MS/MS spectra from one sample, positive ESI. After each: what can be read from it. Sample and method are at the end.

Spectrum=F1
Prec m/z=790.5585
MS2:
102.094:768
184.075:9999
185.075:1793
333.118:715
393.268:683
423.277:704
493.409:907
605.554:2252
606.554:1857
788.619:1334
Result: Best ion formula, uncertain: C42H81NO10P+. Class: Glycerophospholipids. Elutes at 488 s.
Peaks: 184.075 C12H10NO+ | 493.409 C27H57O7+ | 605.554 C39H73O4+ (loss of C3H8NO6P) | 606.554 C35H77NO4P+ (loss of C7H4O6)

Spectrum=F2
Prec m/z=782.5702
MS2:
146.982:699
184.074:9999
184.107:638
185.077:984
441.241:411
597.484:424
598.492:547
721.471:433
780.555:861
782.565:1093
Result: Best ion formula, uncertain: C44H81NO8P+. Elutes at 584 s.
Peaks: 184.074 C5H15NO4P+ | 441.241 C23H38O6P+ | 598.492 C35H69NO4P+ (loss of C9H12O4) | 782.565 precursor

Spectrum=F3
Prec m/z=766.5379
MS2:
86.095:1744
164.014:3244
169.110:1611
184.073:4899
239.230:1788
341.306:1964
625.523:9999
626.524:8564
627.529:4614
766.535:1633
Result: Best ion formula, uncertain: C43H77NO8P+. Elutes at 590 s.
Peaks: 184.073 C5H15NO4P+ | 341.306 C21H41O3+ | 625.523 C41H69O4+ (loss of C2H8NO4P) | 626.524 C37H73NO4P+ (loss of C6H4O4) | 766.535 precursor

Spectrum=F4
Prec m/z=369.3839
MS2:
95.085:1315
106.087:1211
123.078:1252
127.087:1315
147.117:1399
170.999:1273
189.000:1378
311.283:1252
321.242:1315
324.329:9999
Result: Best ion formula, uncertain: C23H49N2O+. Elutes at 502 s.

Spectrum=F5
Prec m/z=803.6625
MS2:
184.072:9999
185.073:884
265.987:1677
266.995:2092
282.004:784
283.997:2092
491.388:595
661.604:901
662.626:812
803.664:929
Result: Best ion formula, uncertain: C45H92N2O7P+. Elutes at 586 s.
Peaks: 184.072 C5H15NO4P+ | 491.388 C27H56O5P+ | 803.664 precursor

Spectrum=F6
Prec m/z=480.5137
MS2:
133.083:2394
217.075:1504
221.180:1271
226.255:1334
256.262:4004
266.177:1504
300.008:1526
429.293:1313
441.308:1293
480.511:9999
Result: Best ion formula, uncertain: C32H66NO+. Some main peaks are unassigned, so the spectrum may be mixed. Elutes at 492 s.

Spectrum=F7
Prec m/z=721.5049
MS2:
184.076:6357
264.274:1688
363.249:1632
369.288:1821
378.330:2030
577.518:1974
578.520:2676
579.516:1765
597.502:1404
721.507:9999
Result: Not annotated. Elutes at 504 s.

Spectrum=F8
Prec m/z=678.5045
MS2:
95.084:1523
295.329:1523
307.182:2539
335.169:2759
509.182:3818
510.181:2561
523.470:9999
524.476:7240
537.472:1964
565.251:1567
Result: Best ion formula, uncertain: C36H73NO8P+. Elutes at 597 s.

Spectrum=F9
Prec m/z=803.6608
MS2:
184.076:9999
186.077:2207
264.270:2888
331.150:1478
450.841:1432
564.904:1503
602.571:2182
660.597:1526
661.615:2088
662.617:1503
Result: Best ion formula, uncertain: C45H92N2O7P+. This scan alone may not settle the call. Elutes at 800 s.

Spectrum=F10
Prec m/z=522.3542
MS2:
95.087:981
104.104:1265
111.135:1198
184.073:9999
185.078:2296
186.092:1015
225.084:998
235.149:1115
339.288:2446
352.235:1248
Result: Best ion formula, uncertain: C26H53NO7P+. Class: Glycerophospholipids. Elutes at 414 s.
Peaks: 95.087 C7H11+ | 184.073 C5H15NO4P+ | 186.092 C12H12NO+ | 235.149 C18H19+ | 339.288 C21H39O3+ (loss of C5H14NO4P)

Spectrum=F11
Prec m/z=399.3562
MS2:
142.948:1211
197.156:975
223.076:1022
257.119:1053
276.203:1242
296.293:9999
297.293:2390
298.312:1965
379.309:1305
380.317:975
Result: Best ion formula, uncertain: C23H47N2O3+. Elutes at 404 s.
Possible structures for C23H46N2O3 [M+H]+ (probability): 0.46 pendecamaine, CCCCCCCCCCCCCCCC(=O)NCCC[N+](C)(C)CC(=O)[O-] | 0.54 other
Peaks: 296.293 C19H38NO+ (loss of C4H9NO2) | 298.312 C19H40NO+ (loss of C4H7NO2)

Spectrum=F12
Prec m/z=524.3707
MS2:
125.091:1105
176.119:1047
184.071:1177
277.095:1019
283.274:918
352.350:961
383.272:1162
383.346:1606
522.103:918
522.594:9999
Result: Best ion formula, uncertain: C26H55NO7P+. Elutes at 514 s.

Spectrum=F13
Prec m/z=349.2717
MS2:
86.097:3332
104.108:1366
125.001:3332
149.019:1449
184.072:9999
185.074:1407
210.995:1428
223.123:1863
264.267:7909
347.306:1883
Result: Small ions: 86.097 C5H12N+. Elutes at 585 s.

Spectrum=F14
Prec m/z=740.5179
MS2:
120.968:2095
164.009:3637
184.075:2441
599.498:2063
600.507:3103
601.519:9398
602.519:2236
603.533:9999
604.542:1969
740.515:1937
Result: Best ion formula, uncertain: C41H75NO8P+. Elutes at 609 s.
Peaks: 120.968 C2H2O4P+ | 164.009 C4H7NO4P+ | 184.075 C12H10NO+ | 599.498 C39H67O4+ (loss of C2H8NO4P) | 600.507 C35H71NO4P+ (loss of C6H4O4) | 601.519 C39H69O4+ (loss of C2H6NO4P) | 603.533 C39H71O4+ (loss of C2H4NO4P) | 740.515 precursor

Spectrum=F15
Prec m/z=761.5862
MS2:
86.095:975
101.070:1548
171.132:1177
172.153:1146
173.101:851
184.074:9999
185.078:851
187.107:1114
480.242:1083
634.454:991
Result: Small ions: 101.070 C4H9N2O+, 86.095 C5H12N+. Elutes at 662 s.

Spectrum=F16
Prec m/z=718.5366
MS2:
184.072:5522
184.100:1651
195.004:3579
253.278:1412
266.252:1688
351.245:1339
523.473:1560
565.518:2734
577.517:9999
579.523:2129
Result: Best ion formula, uncertain: C39H77NO8P+. Elutes at 511 s.
Peaks: 184.072 C5H15NO4P+ | 195.004 C5H8O6P+ | 523.473 C33H63O4+ (loss of C6H14NO4P) | 565.518 C36H69O4+ (loss of C3H8NO4P) | 577.517 C37H69O4+ (loss of C2H8NO4P)

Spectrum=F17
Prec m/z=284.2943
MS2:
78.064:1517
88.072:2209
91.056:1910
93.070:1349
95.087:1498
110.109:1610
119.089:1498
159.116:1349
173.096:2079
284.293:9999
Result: Best ion formula, uncertain: C18H38NO+. This scan alone may not settle the call. Some main peaks are unassigned, so the spectrum may be mixed. Elutes at 552 s.

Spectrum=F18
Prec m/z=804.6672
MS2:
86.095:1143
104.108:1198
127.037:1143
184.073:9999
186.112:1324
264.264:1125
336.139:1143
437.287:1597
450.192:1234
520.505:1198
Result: No annotation. Elutes at 484 s.

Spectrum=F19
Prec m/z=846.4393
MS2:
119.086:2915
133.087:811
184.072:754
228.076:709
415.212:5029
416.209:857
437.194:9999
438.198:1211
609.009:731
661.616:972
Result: Best ion formula, uncertain: C48H64NO12+. This ion alone may not settle the call. Elutes at 371 s.
Peaks: 119.086 C9H11+ | 415.212 C24H31O6+ | 437.194 C26H29O6+

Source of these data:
Instrument: maXis
Sample metadata: run type: medium control
Data set: Bicarbonate and Pseudomonas 3D
